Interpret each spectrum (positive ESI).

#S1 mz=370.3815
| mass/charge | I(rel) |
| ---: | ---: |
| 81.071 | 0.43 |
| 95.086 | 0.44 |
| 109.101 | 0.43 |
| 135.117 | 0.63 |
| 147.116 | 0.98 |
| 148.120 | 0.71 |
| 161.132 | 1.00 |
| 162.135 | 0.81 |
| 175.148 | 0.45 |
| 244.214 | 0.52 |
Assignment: Fragments with one fitting formula: 135.117 C10H15+, 109.101 C8H13+, 95.086 C7H11+, 81.071 C6H9+. tR 10.6 min.

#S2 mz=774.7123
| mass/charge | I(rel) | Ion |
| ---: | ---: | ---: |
| 60.046 | 0.07 |  |
| 100.111 | 0.06 |  |
| 101.109 | 0.06 |  |
| 102.091 | 1.00 |  |
| 102.128 | 0.48 |  |
| 184.071 | 0.05 |  |
| 343.200 | 0.10 |  |
| 344.196 | 0.10 |  |
| 369.349 | 0.69 | C27H45+ |
| 470.442 | 0.22 |  |
Assignment: Best ion formula, uncertain: C53H92NO2+. tR 10.6 min.

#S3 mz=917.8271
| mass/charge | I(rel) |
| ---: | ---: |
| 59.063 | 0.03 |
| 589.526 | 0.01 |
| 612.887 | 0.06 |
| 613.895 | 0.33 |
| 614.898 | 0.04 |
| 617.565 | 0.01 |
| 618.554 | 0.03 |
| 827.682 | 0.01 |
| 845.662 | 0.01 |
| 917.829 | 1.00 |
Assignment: Composition C57H109N2O6+; not identified further. Another ion of the same compound would help confirm this. tR 10.7 min.

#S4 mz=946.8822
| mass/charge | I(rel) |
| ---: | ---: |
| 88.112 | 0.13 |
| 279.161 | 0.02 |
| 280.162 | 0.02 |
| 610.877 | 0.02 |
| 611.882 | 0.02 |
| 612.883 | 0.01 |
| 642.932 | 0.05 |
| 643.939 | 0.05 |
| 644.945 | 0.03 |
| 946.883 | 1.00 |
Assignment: Best ion formula, uncertain: C60H116NO6+. tR 10.7 min.

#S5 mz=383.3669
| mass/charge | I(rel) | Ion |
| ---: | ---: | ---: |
| 135.116 | 0.03 | C10H15+ |
| 147.117 | 0.05 | C11H15+ |
| 149.130 | 0.02 |  |
| 161.131 | 0.07 | C12H17+ |
| 175.147 | 0.05 | C13H19+ |
| 215.180 | 0.03 | C16H23+ |
| 229.199 | 0.02 |  |
| 243.207 | 0.03 |  |
| 301.141 | 0.14 |  |
| 383.367 | 1.00 | C28H47+ precursor |
Assignment: Composition C28H47+; not identified further. Class: Steroids and steroid derivatives. tR 10.7 min.
Structure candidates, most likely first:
- Campesterol, CC(C)C(C)CCC(C)C1CCC2C3CC=C4CC(O)CCC4(C)C3CCC12C as [M+H-H2O]+: 0.11
- C=C1CCC2(C)C(=CCC3C2CCC2(C)C(C(C)CCCC(C)C)CCC32)C1 as [M+H]+: 0.07
- 6alpha-hydroxycampestanol, CC(C)C(C)CCC(C)C1CCC2C3CC(O)C4CC(O)CCC4(C)C3CCC12C as [M+H-2H2O]+: 0.04
- none of these: 0.78

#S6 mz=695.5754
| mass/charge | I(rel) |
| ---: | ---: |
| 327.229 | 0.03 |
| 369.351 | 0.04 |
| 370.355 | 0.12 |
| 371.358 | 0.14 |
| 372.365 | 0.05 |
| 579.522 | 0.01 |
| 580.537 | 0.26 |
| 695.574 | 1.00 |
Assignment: Best ion formula, uncertain: C47H76NaO2+. tR 10.9 min.

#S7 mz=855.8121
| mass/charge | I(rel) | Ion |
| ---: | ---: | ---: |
| 551.501 | 0.02 |  |
| 552.506 | 0.06 |  |
| 553.505 | 0.10 |  |
| 554.516 | 0.07 | C34H68NO4+ |
| 579.524 | 0.03 |  |
| 580.540 | 0.09 |  |
| 581.543 | 0.15 |  |
| 582.542 | 0.12 | C36H72NO4+ |
| 697.598 | 0.01 |  |
| 855.812 | 1.00 | C52H107N2O6+ precursor |
Assignment: Best ion formula, uncertain: C52H107N2O6+. Another ion of the same compound would help confirm this. tR 10.9 min.

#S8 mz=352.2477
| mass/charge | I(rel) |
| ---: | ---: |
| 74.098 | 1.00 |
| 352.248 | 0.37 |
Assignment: Composition C20H34NO4+; not identified further. This scan alone may not settle the call. tR 11.0 min.

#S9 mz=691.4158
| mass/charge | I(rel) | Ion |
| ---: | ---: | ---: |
| 161.133 | 0.03 |  |
| 301.142 | 0.17 |  |
| 369.353 | 0.79 | C27H45+ |
| 370.356 | 1.00 |  |
| 413.264 | 0.56 | C24H38NaO4+ |
| 674.598 | 0.03 |  |
| 691.423 | 0.20 | C40H60NaO8+ precursor |
Assignment: Best ion formula, uncertain: C40H60NaO8+. tR 11.0 min.

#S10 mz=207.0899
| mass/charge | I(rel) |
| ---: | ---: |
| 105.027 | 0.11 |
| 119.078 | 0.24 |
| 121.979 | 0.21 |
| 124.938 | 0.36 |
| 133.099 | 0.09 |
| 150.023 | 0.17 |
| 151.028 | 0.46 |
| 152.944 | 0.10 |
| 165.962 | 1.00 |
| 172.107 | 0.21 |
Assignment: Likely calcium adduct ion: CaC8H18NONa+. tR 11.2 min.

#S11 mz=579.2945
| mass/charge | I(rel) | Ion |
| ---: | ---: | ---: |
| 301.141 | 1.00 | C16H22NaO4+ |
| 579.291 | 0.19 | C32H44NaO8+ precursor |
Assignment: Composition C32H44NaO8+; not identified further. This scan alone may not settle the call. tR 11.2 min.

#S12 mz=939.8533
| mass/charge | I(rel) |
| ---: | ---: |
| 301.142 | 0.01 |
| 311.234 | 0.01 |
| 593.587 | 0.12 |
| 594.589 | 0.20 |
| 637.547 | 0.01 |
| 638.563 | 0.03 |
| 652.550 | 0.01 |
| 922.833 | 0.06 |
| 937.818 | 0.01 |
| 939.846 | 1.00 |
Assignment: Best ion formula, uncertain: C61H112NO5+. The selected precursor is its M+1 isotope peak. tR 11.2 min.

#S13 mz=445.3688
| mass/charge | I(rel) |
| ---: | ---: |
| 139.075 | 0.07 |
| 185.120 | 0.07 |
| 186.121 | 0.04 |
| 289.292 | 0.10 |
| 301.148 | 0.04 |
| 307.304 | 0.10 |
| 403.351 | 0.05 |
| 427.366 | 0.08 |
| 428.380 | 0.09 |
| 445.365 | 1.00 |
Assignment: Composition C29H49O3+; not identified further. This scan alone may not settle the call. tR 11.3 min.

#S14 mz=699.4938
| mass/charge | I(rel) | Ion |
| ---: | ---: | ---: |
| 120.967 | 0.01 |  |
| 522.146 | 0.02 |  |
| 579.536 | 0.13 | C35H72NaO4+ |
| 595.156 | 0.01 |  |
| 595.181 | 0.02 |  |
| 601.517 | 0.18 | C37H70NaO4+ loss of H3PO4 |
| 639.166 | 0.17 |  |
| 657.172 | 0.02 |  |
| 699.495 | 1.00 | C37H73NaO8P+ precursor |
Assignment: Likely formula C37H73O8P ([M+Na]+, ion C37H73NaO8P+). tR 11.3 min.

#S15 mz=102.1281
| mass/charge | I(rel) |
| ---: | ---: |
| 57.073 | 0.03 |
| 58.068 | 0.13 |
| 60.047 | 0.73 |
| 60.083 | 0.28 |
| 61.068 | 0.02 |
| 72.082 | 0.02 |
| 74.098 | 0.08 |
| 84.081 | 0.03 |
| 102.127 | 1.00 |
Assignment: Best ion formula, uncertain: C6H16N+. Some main peaks are unassigned, so the spectrum may be mixed. tR 11.3 min.

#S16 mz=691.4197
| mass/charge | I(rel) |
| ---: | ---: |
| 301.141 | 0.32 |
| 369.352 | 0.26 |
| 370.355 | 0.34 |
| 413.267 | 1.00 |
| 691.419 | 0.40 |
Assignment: Best ion formula, uncertain: C40H60NaO8+. tR 11.4 min.

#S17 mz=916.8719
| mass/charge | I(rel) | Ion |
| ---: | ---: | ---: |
| 593.585 | 0.06 | C39H77O3+ |
| 601.518 | 0.09 |  |
| 612.887 | 0.04 |  |
| 615.568 | 0.07 | C41H75O3+ |
| 617.586 | 0.28 | C41H77O3+ |
| 619.602 | 0.47 | C41H79O3+ |
| 621.618 | 0.11 | C41H81O3+ |
| 643.599 | 0.04 | C43H79O3+ |
| 899.840 | 0.13 | C59H111O5+ loss of NH3 |
| 916.864 | 1.00 | C59H114NO5+ precursor |
Assignment: Best ion formula, uncertain: C59H114NO5+. tR 11.4 min.

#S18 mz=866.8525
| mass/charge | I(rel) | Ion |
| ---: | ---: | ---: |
| 565.558 | 0.40 | C37H73O3+ |
| 579.534 | 1.00 |  |
| 593.589 | 0.60 | C39H77O3+ |
| 806.602 | 0.04 |  |
| 849.824 | 0.09 | C55H109O5+ loss of NH3 |
Assignment: Composition C55H112NO5+; not identified further. tR 11.6 min.

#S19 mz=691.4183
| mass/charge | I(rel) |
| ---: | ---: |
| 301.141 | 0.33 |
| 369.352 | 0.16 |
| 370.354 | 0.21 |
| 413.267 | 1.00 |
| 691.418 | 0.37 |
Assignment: Best ion formula, uncertain: C40H60NaO8+. tR 11.7 min.

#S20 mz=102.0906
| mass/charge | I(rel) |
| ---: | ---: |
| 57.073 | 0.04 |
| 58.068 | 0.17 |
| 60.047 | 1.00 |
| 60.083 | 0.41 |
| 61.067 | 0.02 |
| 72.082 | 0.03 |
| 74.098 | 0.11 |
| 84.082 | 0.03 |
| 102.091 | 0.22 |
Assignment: Best ion formula, uncertain: C5H12NO+. tR 11.8 min.

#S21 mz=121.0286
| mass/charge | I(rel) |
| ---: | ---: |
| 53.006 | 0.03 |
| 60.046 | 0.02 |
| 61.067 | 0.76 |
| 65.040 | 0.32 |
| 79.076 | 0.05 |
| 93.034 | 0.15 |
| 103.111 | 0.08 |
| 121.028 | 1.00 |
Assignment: Composition C7H5O2+; not identified further. tR 12.0 min.

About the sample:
Source: Mus musculus
Study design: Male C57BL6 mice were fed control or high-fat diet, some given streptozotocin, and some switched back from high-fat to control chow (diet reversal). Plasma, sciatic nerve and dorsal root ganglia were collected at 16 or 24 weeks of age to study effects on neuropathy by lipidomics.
This injection: treatment: high-fat diet plus streptozotocin; material: plasma; strain: C57BL/6; time: 16 weeks of age
Data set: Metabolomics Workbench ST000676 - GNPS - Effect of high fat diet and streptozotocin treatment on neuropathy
